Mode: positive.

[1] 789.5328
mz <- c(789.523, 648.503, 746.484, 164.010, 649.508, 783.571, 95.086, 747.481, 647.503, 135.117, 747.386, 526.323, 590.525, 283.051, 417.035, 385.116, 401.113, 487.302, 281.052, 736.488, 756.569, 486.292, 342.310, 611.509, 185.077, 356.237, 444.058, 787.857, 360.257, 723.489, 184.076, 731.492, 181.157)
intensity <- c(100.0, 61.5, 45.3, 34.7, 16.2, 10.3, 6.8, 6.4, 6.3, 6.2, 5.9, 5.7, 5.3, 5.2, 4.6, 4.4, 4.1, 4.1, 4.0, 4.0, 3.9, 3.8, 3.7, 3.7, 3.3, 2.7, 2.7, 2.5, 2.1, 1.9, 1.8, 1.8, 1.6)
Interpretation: Mass differences fit C3H6 to 747.481. By mass alone: 135.117 C10H15+, 95.086 C7H11+. Retention time: 6.5 min.

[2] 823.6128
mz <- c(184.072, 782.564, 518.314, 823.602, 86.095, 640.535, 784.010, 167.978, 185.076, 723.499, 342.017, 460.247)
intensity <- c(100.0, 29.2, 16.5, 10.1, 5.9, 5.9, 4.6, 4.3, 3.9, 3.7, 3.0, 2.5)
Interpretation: Ion formula probably C47H85NO8P+. Retention time: 6.5 min.

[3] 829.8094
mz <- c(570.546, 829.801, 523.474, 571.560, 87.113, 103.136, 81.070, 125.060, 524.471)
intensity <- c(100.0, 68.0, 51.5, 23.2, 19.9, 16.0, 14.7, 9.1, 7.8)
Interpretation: By mass alone: 125.060 C7H9O2+, 81.070 C6H9+. Retention time: 7.8 min.

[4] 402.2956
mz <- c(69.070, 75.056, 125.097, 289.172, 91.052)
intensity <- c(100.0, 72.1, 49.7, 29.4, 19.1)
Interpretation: By mass alone: 125.097 C8H13O+, 75.056 C2H7N2O+, 69.070 C5H9+. Retention time: 8.5 min.

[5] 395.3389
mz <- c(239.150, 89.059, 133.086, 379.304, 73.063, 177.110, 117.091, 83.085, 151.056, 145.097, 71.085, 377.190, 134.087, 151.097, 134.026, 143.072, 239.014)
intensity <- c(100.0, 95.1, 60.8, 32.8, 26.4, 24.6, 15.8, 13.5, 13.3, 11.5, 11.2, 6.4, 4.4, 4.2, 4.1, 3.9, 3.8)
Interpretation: By mass alone: 145.097 C6H13N2O2+, 133.086 C6H13O3+, 89.059 C4H9O2+, 83.085 C6H11+, 71.085 C5H11+. Possible markers: 133.086 (polyethylene glycol unit), 89.059 (polyethylene glycol unit). Retention time: 8.7 min.

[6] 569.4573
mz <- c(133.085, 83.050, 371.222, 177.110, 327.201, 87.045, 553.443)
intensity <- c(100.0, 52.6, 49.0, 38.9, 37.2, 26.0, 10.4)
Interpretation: By mass alone: 87.045 C4H7O2+, 83.050 C5H7O+. Retention time: 8.9 min.

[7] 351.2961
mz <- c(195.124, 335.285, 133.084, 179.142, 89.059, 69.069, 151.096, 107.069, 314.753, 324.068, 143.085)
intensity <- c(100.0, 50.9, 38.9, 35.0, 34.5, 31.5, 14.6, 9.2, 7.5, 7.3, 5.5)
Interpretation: By mass alone: 143.085 C11H11+, 89.059 C4H9O2+, 69.069 C5H9+. Possible markers: 89.059 (polyethylene glycol unit). Retention time: 9.0 min.

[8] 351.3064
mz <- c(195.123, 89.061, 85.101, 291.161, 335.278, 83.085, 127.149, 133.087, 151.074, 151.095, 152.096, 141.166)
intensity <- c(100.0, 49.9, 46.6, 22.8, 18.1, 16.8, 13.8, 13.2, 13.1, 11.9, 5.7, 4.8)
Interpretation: By mass alone: 85.101 C6H13+, 83.085 C6H11+. Retention time: 9.0 min.

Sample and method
Instrument: 6560 Q-TOF LC/MS
Study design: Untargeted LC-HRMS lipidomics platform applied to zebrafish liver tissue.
Run type: pooled QC
Dataset: Lipidomics of zebrafish liver tissues
